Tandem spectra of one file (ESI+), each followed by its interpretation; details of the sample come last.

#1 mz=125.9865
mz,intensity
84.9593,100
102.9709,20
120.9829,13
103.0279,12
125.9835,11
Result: Probably not a sample metabolite as such: calcium adduct ion, CaC3H4NO2+. Retention 6.0 min.

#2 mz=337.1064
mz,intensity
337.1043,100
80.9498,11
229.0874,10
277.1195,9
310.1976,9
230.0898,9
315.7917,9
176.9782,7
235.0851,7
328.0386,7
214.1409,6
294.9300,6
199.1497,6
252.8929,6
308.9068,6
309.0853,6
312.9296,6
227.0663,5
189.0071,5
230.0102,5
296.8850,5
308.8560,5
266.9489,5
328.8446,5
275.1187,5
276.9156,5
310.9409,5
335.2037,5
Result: Best ion formula, uncertain: C18H18NaO5+. Another ion of the same compound would help confirm this. Retention 6.4 min.

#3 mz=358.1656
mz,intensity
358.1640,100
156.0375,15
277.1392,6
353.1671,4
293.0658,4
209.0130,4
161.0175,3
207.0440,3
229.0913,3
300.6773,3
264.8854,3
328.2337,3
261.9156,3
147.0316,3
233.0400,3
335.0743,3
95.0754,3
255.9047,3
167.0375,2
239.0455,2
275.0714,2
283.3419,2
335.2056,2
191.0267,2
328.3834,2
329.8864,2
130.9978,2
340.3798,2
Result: Best ion formula, uncertain: C20H24NO5+. This scan alone may not settle the call. Retention 6.2 min.

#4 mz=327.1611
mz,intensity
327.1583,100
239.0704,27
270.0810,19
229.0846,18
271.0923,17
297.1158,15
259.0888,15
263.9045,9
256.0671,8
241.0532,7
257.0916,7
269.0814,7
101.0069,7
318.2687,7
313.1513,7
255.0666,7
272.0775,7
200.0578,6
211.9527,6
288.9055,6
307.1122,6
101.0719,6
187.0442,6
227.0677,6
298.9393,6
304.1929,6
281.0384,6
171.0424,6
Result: Best ion formula, uncertain: C20H23O4+. This scan alone may not settle the call. Retention 6.3 min.

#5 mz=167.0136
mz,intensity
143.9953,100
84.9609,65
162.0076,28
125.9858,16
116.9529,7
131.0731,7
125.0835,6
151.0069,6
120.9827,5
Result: Likely inorganic or metal-containing ion. Retention 6.4 min.

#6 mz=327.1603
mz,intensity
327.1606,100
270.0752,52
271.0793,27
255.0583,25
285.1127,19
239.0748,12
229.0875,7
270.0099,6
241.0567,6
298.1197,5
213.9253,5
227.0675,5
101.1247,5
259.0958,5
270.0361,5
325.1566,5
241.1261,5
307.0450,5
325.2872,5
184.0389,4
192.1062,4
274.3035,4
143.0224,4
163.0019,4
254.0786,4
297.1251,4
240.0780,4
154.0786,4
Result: Mass differences fit C3H6 to 285.1127. Best ion formula, uncertain: C20H23O4+. This scan alone may not settle the call. Retention 6.1 min.

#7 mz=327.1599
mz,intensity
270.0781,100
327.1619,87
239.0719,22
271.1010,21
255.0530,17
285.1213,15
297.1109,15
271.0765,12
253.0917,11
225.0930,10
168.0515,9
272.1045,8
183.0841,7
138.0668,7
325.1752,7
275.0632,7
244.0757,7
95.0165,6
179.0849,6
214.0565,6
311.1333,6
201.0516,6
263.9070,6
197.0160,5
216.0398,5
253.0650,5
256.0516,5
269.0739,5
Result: Best ion formula, uncertain: C20H23O4+. Much of the strong signal is not assigned to this ion. Retention 6.2 min.

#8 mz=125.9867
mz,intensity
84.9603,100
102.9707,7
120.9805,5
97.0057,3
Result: Likely inorganic or metal-containing ion. Retention 6.2 min.

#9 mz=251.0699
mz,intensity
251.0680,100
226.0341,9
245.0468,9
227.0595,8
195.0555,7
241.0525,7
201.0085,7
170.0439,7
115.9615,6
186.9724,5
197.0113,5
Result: The ion is C14H12NaO3+. Another ion of the same compound would help confirm this. Retention 6.0 min.

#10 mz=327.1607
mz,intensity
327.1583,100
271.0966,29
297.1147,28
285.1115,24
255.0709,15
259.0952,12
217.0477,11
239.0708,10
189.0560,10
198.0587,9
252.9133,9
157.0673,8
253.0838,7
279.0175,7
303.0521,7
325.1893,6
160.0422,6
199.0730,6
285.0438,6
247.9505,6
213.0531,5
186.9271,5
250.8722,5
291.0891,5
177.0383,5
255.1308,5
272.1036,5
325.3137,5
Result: Mass differences fit C3H6 to 285.1115, C4H8 to 271.0966. Best ion formula, uncertain: C20H23O4+. Retention 6.4 min.

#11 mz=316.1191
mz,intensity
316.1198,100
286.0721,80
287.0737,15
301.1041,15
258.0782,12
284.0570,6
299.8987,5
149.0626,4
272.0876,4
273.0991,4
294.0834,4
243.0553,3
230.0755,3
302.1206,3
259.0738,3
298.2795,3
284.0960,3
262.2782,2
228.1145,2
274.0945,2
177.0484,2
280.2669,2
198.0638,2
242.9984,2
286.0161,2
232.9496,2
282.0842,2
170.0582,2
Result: Ion C17H18NO5+, likely [M+H]+ of C17H17NO5; structure open. Class: Quinolines and derivatives. This scan alone may not settle the call. Retention 6.0 min.

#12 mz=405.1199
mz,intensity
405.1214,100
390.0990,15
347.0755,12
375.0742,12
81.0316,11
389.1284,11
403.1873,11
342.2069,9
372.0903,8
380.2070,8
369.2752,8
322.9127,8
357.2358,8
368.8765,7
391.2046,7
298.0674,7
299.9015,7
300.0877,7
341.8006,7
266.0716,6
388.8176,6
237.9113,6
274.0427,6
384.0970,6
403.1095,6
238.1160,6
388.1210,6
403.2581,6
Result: Best ion formula, uncertain: C20H21O9+. This scan alone may not settle the call. Retention 6.0 min.

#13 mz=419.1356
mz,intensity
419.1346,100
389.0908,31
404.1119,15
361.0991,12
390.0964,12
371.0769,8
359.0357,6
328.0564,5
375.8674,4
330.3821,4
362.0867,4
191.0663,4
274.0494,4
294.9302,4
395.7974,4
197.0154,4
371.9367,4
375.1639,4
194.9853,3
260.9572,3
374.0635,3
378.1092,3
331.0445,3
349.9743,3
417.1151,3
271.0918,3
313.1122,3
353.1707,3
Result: Ion C21H23O9+, likely [M+H]+ of C21H22O9; structure open. Retention 6.3 min.

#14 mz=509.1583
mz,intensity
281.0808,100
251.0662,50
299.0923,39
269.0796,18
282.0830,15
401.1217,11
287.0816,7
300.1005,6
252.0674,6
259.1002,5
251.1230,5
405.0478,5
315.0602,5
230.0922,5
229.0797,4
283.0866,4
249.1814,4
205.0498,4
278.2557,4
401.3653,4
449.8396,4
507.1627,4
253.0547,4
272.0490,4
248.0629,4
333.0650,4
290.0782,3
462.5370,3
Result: Ion C29H26NaO7+, likely [M+Na]+ of C29H26O7; structure open. This scan alone may not settle the call. Retention 6.1 min.

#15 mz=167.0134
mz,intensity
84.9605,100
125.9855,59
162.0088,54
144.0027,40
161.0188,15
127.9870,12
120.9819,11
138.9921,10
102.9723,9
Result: Likely inorganic or metal-containing ion. Retention 6.3 min.

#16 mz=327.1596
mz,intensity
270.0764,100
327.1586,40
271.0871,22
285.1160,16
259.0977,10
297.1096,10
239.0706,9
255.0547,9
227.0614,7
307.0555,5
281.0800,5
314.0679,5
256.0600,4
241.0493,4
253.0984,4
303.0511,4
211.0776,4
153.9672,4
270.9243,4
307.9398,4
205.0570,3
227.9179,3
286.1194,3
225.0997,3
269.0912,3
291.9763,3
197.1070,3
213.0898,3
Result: Mass differences fit C5H8 to 259.0977. Best ion formula, uncertain: C20H23O4+. Much of the strong signal is not assigned to this ion. Retention 6.2 min.

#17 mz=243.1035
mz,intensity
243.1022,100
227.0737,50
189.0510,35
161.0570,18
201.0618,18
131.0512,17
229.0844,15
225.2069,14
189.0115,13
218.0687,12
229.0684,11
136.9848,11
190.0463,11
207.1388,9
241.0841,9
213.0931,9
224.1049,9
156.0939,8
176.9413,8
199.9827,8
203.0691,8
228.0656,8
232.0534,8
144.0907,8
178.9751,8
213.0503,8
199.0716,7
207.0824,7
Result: Mass differences fit CH2O to 213.0931, 2 H2O to 207.0824. The ion is C15H15O3+. This scan alone may not settle the call. Much of the strong signal is not assigned to this ion. Retention 6.4 min.

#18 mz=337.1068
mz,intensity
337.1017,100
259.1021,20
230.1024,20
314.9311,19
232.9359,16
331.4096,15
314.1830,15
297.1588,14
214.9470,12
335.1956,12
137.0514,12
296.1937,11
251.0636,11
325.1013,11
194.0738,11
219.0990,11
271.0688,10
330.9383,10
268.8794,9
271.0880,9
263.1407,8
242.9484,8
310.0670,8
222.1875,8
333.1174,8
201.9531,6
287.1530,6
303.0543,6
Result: Best ion formula, uncertain: C18H18NaO5+. Another ion of the same compound would help confirm this. Much of the strong signal is not assigned to this ion. Retention 6.4 min.

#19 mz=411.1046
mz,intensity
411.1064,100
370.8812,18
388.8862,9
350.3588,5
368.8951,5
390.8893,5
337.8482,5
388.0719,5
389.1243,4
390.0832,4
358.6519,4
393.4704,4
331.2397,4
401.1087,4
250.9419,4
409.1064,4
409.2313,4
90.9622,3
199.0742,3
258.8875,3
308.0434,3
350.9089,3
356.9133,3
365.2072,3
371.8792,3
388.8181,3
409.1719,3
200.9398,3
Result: Best ion formula, uncertain: C20H20NaO8+. This scan alone may not settle the call. Retention 6.0 min.

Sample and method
Species: Citrus sinensis
MS platform: maXis 4G
Preparation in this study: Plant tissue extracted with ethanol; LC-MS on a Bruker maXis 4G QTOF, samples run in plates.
This injection: health: Survivor; strain: Hamlin; material: Budwood; hlb disease rating: 1.5; genotype: rootstock: Swingle
Study: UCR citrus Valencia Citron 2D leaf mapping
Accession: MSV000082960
